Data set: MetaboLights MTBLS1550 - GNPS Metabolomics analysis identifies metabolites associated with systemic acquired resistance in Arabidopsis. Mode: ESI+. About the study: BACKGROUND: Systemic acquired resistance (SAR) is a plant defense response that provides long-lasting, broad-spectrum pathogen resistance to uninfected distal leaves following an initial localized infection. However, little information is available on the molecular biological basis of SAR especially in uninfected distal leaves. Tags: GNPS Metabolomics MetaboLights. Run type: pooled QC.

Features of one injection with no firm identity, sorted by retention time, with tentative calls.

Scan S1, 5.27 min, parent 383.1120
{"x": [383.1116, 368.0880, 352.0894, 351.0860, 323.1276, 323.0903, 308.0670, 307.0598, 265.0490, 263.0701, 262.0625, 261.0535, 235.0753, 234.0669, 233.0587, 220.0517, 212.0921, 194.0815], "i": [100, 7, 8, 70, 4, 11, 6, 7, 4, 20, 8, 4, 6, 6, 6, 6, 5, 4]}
C21H19O7+; most likely C21H18O7 as [M+H]+. No structure assigned. (p = 0.84).
Peaks:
- 235.0753 C16H11O2+
- 262.0625 C17H10O3+•
- 263.0701 C17H11O3+
- 307.0598 C18H11O5+
- 351.0860 C20H15O6+
- 383.1116 C21H19O7+ precursor

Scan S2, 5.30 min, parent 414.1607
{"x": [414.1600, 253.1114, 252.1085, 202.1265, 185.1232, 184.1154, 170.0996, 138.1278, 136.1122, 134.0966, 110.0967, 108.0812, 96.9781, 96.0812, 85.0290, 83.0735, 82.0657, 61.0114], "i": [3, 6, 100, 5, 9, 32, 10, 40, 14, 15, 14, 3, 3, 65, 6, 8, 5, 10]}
C16H32NO7S2+; most likely C16H31NO7S2 as [M+H]+. No structure assigned. (p = 0.76).
Structure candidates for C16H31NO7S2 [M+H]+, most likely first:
- CS(=O)CCCCCCCCC(=NO)SC1OC(CO)C(O)C(O)C1O: 0.15
- not listed: 0.85
Peaks:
- 61.0114 C2H5S+
- 82.0657 C5H8N+
- 85.0290 C4H5O2+
- 96.0812 C6H10N+
- 110.0967 C7H12N+
- 134.0966 C9H12N+
- 136.1122 C9H14N+
- 138.1278 C9H16N+
- 170.0996 C9H16NS+
- 184.1154 C10H18NS+
- 202.1265 C10H20NOS+
- 414.1600 C16H32NO7S2+ precursor

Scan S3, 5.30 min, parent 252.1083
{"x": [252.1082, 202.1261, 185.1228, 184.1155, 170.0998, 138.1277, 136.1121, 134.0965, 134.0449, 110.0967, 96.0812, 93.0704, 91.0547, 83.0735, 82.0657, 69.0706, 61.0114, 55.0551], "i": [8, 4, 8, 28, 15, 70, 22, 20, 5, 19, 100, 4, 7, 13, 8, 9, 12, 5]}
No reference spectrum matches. Tentative formulas, best first: C10H22NO2S2+, score 0.26. By mass alone: 82.0657 C5H8N+.

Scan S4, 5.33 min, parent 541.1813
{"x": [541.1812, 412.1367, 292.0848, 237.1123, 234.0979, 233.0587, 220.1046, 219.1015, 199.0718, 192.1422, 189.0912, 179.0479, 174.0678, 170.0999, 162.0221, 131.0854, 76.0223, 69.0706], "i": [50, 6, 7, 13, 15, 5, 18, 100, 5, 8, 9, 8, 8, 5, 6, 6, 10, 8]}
C20H37N4O7S3+; most likely C20H36N4O7S3 as [M+H]+. No structure assigned. This scan alone may not settle the call. (p = 0.72).
Peaks:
- 69.0706 C5H9+
- 76.0223 C2H6NS+
- 131.0854 C10H11+
- 162.0221 C5H8NO3S+
- 170.0999 C9H16NS+
- 189.0912 C12H13O2+
- 192.1422 C9H22NOS+
- 199.0718 C8H11N2O4+
- 219.1015 C13H15O3+
- 237.1123 C13H17O4+
- 412.1367 C18H26N3O4S2+
- 541.1812 C20H37N4O7S3+ precursor

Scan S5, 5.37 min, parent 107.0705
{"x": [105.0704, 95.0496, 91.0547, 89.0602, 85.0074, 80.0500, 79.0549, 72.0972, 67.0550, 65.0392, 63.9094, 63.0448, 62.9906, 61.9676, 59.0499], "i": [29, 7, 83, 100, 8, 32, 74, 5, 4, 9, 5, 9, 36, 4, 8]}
Likely Diethylene glycol, OCCOCCO (C4H10O3, [M+H]+).

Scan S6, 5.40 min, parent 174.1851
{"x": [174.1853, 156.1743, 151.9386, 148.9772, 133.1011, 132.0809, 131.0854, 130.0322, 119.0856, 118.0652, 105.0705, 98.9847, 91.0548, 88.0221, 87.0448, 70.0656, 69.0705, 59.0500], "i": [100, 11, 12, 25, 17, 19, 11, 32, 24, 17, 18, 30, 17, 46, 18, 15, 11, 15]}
Tentative composition C10H24NO+.

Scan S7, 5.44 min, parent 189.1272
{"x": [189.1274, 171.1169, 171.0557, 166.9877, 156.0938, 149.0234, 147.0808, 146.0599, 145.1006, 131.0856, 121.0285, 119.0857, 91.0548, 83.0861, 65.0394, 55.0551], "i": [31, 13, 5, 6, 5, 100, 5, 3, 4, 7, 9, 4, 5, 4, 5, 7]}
Ion formula C13H17O+; adduct and structure open. Some main peaks are unassigned, so the spectrum may be mixed.

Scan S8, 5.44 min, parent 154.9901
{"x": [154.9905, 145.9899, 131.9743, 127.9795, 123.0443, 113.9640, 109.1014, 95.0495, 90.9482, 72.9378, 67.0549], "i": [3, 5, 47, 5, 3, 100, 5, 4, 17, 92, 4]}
Reads as inorganic or metal-containing ion. (p = 0.80)

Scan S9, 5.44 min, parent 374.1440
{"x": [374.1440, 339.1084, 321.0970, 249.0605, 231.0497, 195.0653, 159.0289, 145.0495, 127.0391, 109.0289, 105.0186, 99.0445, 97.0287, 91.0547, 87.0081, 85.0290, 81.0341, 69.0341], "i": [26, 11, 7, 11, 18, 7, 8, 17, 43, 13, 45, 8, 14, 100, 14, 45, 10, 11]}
[M+NH4]+ of C16H20O9; a weak lead is O=C(O)CC(=O)OCC1OC(OCc2ccccc2)C(O)C(O)C1O or something close to it. (p = 0.55).
Structure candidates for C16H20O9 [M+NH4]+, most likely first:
- O=C(O)CC(=O)OCC1OC(OCc2ccccc2)C(O)C(O)C1O: 0.55
- not listed: 0.45
Peaks:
- 69.0341 C4H5O+
- 81.0341 C5H5O+
- 85.0290 C4H5O2+
- 87.0081 C3H3O3+
- 91.0547 C7H7+
- 97.0287 C5H5O2+
- 99.0445 C5H7O2+
- 105.0186 C3H5O4+
- 109.0289 C6H5O2+
- 127.0391 C6H7O3+
- 145.0495 C6H9O4+
- 159.0289 C6H7O5+
- 195.0653 C10H11O4+
- 231.0497 C9H11O7+
- 249.0605 C9H13O8+
- 321.0970 C16H17O7+
- 339.1084 C16H19O8+
- 374.1440 C16H24NO9+ precursor

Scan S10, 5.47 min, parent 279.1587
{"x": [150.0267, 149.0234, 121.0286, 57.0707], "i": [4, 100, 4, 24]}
C16H23O4+; most likely C16H22O4 as [M+H]+. No structure assigned. (p = 0.99).
Structure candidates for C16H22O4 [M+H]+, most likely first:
- Dibutyl phthalate, CCCCOC(=O)c1ccccc1C(=O)OCCCC: 0.30
- Diisobutyl phthalate, CC(C)COC(=O)c1ccccc1C(=O)OCC(C)C: 0.11
- not listed: 0.59
Peaks:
- 57.0707 C4H9+
- 121.0286 C7H5O2+
- 149.0234 C8H5O3+

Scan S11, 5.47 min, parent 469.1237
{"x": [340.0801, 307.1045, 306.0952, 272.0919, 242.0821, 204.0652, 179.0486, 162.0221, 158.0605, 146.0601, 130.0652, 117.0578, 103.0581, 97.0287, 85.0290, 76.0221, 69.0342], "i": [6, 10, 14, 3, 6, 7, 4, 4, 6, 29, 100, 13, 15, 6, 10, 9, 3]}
C16H29N4O6S3+; most likely C16H28N4O6S3 as [M+H]+. No structure assigned. This scan alone may not settle the call. (p = 0.70).
Peaks:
- 76.0221 C2H6NS+
- 85.0290 C4H5O2+
- 97.0287 C5H5O2+
- 103.0581 C5H11S+
- 117.0578 C8H7N+•
- 130.0652 C9H8N+
- 146.0601 C9H8NO+
- 158.0605 C10H8NO+
- 204.0652 C11H10NO3+
- 242.0821 C14H12NO3+
- 306.0952 C11H20N3O3S2+
- 340.0801 C14H18N3O3S2+

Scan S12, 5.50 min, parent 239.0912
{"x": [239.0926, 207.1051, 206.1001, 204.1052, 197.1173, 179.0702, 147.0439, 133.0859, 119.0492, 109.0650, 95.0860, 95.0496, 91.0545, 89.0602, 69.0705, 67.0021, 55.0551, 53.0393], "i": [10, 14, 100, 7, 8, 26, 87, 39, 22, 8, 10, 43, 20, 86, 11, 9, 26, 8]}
C12H15O5+; most likely C12H14O5 as [M+H]+. No structure assigned. (p = 0.98).
Peaks:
- 53.0393 C4H5+
- 55.0551 C4H7+
- 67.0021 H3O4+
- 69.0705 C5H9+
- 89.0602 C4H9O2+
- 91.0545 C7H7+
- 95.0496 C6H7O+
- 95.0860 C7H11+
- 109.0650 C7H9O+
- 119.0492 C8H7O+
- 147.0439 C9H7O2+
- 179.0702 C10H11O3+
- 239.0926 C12H15O5+ precursor

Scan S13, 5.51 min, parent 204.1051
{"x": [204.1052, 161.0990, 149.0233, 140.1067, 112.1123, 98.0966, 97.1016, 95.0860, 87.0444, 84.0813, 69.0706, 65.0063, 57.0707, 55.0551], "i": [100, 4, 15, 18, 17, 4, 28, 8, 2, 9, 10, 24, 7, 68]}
Tentative composition C9H18NO2S+. (p = 0.53).
Peaks:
- 55.0551 C4H7+
- 57.0707 C4H9+
- 65.0063 CH5OS+
- 69.0706 C5H9+
- 84.0813 C5H10N+
- 95.0860 C7H11+
- 97.1016 C7H13+
- 98.0966 C6H12N+
- 112.1123 C7H14N+
- 140.1067 C8H14NO+
- 161.0990 C8H17OS+
- 204.1052 C9H18NO2S+ precursor

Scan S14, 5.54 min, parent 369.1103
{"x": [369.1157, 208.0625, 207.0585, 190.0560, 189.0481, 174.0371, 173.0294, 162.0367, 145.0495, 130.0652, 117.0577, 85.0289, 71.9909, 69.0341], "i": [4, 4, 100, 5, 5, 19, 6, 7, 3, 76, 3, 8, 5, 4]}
Likely 3-Indolylmethyldesulfoglucosinolate, OCC1OC(SC(Cc2c[nH]c3ccccc23)=NO)C(O)C(O)C1O (C16H20N2O6S, [M+H]+). (p = 0.78).
Structure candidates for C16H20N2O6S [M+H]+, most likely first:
- 3-Indolylmethyldesulfoglucosinolate, OCC1OC(SC(Cc2c[nH]c3ccccc23)=NO)C(O)C(O)C1O: 0.78
- not listed: 0.22
Peaks:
- 71.9909 C2H2NS+
- 85.0289 C4H5O2+
- 130.0652 C9H8N+ indolylmethyl (quinolinium)
- 162.0367 C9H8NS+
- 174.0371 C10H8NS+
- 189.0481 C10H9N2S+
- 207.0585 C10H11N2OS+
- 369.1157 C16H21N2O6S+ precursor

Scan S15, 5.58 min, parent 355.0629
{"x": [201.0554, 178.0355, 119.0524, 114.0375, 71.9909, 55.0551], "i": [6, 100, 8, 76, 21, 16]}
Possibly a dimer of the ion at 178.0355. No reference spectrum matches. Tentative formulas, best first: C11H19N2O7S2+, score 0.25.

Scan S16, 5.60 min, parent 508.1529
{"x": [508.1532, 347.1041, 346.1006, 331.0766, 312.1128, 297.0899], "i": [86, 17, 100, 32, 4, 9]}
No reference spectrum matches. Tentative formulas, best first: C26H26N3O6S+, score 0.32. Losses from the precursor: C6H10O5 to 346.1006.

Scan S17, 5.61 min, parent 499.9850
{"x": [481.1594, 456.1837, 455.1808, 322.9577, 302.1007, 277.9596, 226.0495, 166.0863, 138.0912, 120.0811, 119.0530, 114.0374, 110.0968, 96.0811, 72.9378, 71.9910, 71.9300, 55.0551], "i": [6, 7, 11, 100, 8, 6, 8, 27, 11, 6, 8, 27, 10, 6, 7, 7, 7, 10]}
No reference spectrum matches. No formula scored well. By mass alone: 138.0912 C8H12NO+, 120.0811 C8H10N+, 110.0968 C7H12N+, 96.0811 C6H10N+.

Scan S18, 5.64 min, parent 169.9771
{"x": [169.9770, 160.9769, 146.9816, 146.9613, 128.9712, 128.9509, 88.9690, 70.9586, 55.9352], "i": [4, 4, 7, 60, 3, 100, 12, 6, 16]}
Reads as inorganic or metal-containing ion. (p = 0.80)

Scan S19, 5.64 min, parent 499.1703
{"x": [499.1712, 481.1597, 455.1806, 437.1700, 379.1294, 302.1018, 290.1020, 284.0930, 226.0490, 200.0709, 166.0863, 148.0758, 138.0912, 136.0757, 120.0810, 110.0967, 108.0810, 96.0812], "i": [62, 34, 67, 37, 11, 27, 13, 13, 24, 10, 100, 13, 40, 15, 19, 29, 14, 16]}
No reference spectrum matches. No formula scored well. By mass alone: 138.0912 C8H12NO+, 136.0757 C8H10NO+, 120.0810 C8H10N+, 110.0967 C7H12N+, 108.0810 C7H10N+, 96.0812 C6H10N+.

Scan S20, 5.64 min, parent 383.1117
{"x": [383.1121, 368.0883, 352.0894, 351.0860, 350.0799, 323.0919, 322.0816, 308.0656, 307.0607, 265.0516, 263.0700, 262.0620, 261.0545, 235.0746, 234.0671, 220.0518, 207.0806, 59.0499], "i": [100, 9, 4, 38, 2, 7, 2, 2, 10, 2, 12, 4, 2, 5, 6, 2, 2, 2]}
C21H19O7+; most likely C21H18O7 as [M+H]+. No structure assigned. (p = 0.85).
Peaks:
- 59.0499 C3H7O+
- 207.0806 C15H11O+
- 261.0545 C17H9O3+
- 263.0700 C17H11O3+
- 307.0607 C18H11O5+
- 323.0919 C19H15O5+
- 351.0860 C20H15O6+
- 383.1121 C21H19O7+ precursor

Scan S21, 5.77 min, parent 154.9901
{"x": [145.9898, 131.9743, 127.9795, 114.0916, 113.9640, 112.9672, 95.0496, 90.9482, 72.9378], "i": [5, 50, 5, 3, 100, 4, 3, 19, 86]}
Reads as inorganic or metal-containing ion. (p = 0.80)

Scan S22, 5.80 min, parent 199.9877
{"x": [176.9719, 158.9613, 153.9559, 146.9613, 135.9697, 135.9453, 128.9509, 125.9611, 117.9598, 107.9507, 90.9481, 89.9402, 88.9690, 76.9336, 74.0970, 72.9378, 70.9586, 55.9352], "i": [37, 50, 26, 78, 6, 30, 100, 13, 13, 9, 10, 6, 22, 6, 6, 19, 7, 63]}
Reads as inorganic or metal-containing ion. (p = 0.80)

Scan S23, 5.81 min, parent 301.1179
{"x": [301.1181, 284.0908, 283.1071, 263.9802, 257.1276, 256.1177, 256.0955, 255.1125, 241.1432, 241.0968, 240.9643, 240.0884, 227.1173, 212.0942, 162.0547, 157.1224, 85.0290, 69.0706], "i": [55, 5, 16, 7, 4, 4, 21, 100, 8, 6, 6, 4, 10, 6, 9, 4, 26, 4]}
C16H17N2O4+; most likely C16H16N2O4 as [M+H]+. No structure assigned. (p = 0.79).
Peaks:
- 85.0290 C4H5O2+
- 162.0547 C9H8NO2+
- 241.0968 C14H13N2O2+
- 255.1125 C15H15N2O2+
- 301.1181 C16H17N2O4+ precursor

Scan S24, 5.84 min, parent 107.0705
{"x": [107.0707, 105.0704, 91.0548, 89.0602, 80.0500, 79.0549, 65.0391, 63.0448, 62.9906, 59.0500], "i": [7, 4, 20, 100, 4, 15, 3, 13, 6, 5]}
Likely Diethylene glycol, OCCOCCO (C4H10O3, [M+H]+). This scan alone may not settle the call. (p = 0.73).
Structure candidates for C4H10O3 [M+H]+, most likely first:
- Diethylene glycol, OCCOCCO: 0.73
- not listed: 0.27
Peaks:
- 59.0500 C3H7O+
- 63.0448 C2H7O2+
- 89.0602 C4H9O2+
- 107.0707 C4H11O3+ precursor

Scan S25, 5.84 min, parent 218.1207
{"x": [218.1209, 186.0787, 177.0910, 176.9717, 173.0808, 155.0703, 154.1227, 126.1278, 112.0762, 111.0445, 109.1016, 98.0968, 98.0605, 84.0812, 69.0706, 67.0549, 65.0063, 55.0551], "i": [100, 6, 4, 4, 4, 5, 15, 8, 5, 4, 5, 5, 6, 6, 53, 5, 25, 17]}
Tentative composition C10H20NO2S+. (p = 0.56).
Peaks:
- 55.0551 C4H7+
- 65.0063 CH5OS+
- 67.0549 C5H7+
- 69.0706 C5H9+
- 84.0812 C5H10N+
- 98.0605 C5H8NO+
- 98.0968 C6H12N+
- 109.1016 C8H13+
- 111.0445 C6H7O2+
- 112.0762 C6H10NO+
- 126.1278 C8H16N+
- 154.1227 C9H16NO+
- 218.1209 C10H20NO2S+ precursor
